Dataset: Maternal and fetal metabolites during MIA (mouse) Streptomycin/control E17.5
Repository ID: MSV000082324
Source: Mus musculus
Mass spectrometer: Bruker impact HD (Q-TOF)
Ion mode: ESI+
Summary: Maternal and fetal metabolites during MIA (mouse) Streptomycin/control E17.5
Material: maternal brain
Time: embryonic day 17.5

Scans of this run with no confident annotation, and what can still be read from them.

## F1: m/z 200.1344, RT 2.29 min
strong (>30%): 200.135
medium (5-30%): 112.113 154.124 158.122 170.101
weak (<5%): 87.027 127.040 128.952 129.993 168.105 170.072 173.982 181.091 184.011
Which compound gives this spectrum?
Not annotated.

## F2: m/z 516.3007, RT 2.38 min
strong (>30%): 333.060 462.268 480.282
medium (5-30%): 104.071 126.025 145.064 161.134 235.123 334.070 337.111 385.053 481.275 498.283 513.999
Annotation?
The ion is C26H46NO7S+. Much of the strong signal is not assigned to this ion.

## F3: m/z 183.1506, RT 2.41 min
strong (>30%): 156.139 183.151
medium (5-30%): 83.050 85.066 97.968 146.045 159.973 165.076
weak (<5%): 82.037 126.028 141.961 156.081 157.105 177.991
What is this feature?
Ion C10H19N2O+, likely [M+H]+ of C10H18N2O; structure open. This scan alone may not settle the call. Confidence 0.86.
Assigned peaks: 83.050 C5H7O+; 85.066 C5H9O+ loss of C5H10N2; 156.139 C9H18NO+ loss of HCN; 183.151 C10H19N2O+ (precursor)

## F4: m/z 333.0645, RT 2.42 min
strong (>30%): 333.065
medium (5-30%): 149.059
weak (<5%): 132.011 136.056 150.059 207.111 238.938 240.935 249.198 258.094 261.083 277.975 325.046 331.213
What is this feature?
The ion is C12H14N4NaO4S+. This ion alone may not settle the call.

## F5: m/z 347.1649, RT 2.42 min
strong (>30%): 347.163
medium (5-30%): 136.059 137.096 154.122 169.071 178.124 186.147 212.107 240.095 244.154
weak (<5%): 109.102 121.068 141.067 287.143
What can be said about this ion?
Neutral losses: C2H4O2 to 287.143. Small ions: 109.102 C8H13+.

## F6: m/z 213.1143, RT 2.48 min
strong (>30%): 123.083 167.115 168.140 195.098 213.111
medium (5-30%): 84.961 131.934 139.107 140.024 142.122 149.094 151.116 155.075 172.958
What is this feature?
Unknown.

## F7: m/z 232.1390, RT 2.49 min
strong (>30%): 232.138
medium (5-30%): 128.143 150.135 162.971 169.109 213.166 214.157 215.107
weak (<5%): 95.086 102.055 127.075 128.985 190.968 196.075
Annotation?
No confident match or formula.

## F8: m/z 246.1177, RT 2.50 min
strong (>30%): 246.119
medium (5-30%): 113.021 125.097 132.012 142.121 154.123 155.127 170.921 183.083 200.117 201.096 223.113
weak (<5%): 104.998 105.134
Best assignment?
Neutral losses: CH3NO to 201.096. Small ions: 125.097 C8H13O+.

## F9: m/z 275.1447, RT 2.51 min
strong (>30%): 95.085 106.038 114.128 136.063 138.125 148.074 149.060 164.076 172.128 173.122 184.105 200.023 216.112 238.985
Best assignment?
No annotation.

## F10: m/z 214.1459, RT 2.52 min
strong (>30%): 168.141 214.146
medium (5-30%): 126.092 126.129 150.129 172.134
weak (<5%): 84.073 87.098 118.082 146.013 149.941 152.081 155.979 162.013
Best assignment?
Best ion formula, uncertain: C11H20NO3+. This scan alone may not settle the call.

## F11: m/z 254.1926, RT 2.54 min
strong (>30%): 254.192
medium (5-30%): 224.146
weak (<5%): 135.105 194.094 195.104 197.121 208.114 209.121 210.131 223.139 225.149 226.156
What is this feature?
Best ion formula, uncertain: C18H24N+. This scan alone may not settle the call.

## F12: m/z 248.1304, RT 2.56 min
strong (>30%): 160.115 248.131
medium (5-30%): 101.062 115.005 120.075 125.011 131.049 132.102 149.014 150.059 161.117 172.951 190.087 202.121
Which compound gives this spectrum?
Best ion formula, uncertain: C14H18NO3+. This scan alone may not settle the call.

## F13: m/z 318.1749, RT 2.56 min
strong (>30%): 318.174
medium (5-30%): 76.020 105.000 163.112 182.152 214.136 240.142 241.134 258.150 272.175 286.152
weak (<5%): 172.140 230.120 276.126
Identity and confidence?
Unassigned.

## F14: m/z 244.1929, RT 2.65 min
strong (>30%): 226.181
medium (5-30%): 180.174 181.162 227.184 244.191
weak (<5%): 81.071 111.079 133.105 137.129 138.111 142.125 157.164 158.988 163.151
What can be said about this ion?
Ion C13H26NO3+, likely [M+H]+ of C13H25NO3; structure open. This scan alone may not settle the call. Confidence 0.76.
Assigned peaks: 226.181 C13H24NO2+ loss of H2O; 244.191 C13H26NO3+ (precursor)
Chance of each structure for C13H25NO3 [M+H]+: N-Undecanoylglycine, CCCCCCCCCCC(=O)NCC(=O)O, p=11%; something else, p=89%

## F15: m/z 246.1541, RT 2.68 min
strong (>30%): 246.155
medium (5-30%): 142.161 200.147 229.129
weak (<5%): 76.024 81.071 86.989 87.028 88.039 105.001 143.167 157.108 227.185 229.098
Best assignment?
The ion is C12H24NO2S+. This scan alone may not settle the call.

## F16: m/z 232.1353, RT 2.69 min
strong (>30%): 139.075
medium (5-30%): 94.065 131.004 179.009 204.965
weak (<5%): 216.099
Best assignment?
Ion C14H18NO2+, likely [M+H]+ of C14H17NO2; structure open. Likely class: Benzene and substituted derivatives. This scan alone may not settle the call. Confidence 0.78.
Assigned peaks: 94.065 C6H8N+; 139.075 C8H11O2+ loss of C6H7N
Chance of each structure for C14H17NO2 [M+H]+: 6-ethyl-N-phenyl-3,4-dihydro-2H-pyran-5-carboxamide, CCC1=C(C(=O)Nc2ccccc2)CCCO1, p=10%; O=C(CC1CCCCC1=O)Nc1ccccc1 (in silico), p=8%; something else, p=82%

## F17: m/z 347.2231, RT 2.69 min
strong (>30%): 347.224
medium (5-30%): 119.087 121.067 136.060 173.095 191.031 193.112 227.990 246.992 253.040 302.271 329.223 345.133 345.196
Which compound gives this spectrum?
Best ion formula, uncertain: C21H31O4+. Much of the strong signal is not assigned to this ion.

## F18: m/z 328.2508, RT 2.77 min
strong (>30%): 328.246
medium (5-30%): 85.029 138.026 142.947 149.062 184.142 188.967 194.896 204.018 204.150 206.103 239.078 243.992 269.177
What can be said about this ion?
Neutral losses: C3H9N to 269.177. Small ions: 85.029 C4H5O2+.

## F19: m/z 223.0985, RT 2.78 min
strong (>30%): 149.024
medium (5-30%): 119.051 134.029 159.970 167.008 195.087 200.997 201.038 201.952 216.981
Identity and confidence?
Ion C12H15O4+, likely [M+H]+ of C12H14O4; structure open. This scan alone may not settle the call. Confidence 0.81.
Assigned peaks: 119.051 C8H7O+; 149.024 C8H5O3+ loss of C4H10O

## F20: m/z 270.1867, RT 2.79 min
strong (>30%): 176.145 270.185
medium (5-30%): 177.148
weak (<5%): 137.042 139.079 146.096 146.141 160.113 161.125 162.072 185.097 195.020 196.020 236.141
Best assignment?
Candidate ion formulas, none certain: C18H24NO+ (score 0.54, explains 33%). The first would be C18H23NO as [M+H]+. Under C18H24NO+: fragments: 176.145 C12H18N+, 160.113 C11H14N+.

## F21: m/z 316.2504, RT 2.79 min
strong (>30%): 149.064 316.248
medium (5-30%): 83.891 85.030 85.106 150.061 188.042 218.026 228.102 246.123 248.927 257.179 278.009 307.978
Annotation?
Best ion formula, uncertain: C17H34NO4+. This scan alone may not settle the call. Much of the strong signal is not assigned to this ion.

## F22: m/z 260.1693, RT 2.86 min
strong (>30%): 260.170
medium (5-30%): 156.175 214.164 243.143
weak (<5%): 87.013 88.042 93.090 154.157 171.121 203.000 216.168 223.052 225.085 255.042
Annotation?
Candidate ion formulas, none certain: C13H26NO2S+ (score 0.74, explains 50%). The first would be C13H25NO2S as [M+H]+. Under C13H26NO2S+: peaks explained: 243.143 C13H23O2S+, 214.164 C12H24NS+, 171.121 C10H19S+, 156.175 C10H22N+. Neutral losses: NH3 to 243.143, CH2O2 to 214.164.

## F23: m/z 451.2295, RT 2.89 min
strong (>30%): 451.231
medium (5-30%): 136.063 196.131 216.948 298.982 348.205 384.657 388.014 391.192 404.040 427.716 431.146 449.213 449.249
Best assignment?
Best ion formula, uncertain: C22H36NaO8+. This ion alone may not settle the call.

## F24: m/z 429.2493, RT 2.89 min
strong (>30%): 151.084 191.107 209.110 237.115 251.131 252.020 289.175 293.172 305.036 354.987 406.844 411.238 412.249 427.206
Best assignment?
The ion is C22H37O8+. This scan alone may not settle the call. Much of the strong signal is not assigned to this ion.

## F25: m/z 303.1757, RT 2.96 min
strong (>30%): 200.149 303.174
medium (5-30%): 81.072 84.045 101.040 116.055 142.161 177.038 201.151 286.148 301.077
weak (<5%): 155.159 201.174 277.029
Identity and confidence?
Candidate ion formulas, none certain: C14H27N2O3S+ (score 0.75, explains 62%). The first would be C14H26N2O3S as [M+H]+. Under C14H27N2O3S+: assigned ions: 286.148 C14H24NO3S+, 200.149 C11H22NS+, 142.161 C9H20N+, 101.040 C8H5+, 84.045 C4H6NO+. Neutral losses: NH3 to 286.148.

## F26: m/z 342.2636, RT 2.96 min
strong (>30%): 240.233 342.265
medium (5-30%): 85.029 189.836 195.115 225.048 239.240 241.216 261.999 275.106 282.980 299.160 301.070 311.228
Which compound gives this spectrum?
Best ion formula, uncertain: C19H36NO4+. This spectrum alone may not be enough to confirm it. Much of the strong signal is not assigned to this ion.

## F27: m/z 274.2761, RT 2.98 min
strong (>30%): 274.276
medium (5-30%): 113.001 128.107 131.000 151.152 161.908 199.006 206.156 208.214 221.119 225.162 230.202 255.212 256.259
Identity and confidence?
Best ion formula, uncertain: C16H36NO2+. This scan alone may not settle the call.

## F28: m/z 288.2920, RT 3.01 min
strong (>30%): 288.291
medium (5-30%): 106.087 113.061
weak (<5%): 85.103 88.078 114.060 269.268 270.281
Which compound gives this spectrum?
The ion is C17H38NO2+.

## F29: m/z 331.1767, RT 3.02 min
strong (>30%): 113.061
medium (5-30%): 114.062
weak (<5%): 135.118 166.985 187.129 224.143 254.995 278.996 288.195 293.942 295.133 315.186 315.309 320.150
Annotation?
Best ion formula, uncertain: C16H27O7+. Confidence 0.58.
Assigned peaks: 113.061 C6H9O2+; 135.118 C10H15+
Chance of each structure for C16H26O7 [M+H]+: Tetraethylene glycol dimethacrylate, C=C(C)C(=O)OCCOCCOCCOCCOC(=O)C(=C)C, p=39%; something else, p=61%
